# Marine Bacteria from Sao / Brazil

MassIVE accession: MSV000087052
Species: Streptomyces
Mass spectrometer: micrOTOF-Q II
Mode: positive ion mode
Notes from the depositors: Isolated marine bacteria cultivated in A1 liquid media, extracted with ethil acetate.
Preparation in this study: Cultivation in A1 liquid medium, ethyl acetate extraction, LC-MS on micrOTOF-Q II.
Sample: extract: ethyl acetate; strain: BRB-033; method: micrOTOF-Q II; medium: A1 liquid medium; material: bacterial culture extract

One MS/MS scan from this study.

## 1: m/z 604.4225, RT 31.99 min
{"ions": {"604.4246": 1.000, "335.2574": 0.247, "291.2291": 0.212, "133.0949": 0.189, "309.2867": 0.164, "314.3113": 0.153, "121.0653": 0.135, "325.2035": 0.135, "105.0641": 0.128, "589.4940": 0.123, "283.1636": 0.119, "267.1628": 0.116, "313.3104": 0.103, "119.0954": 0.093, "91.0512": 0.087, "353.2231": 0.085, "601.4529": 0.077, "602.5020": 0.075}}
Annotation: Fragments with one fitting formula: 133.0949 C5H13N2O2+, 105.0641 C3H9N2O2+.
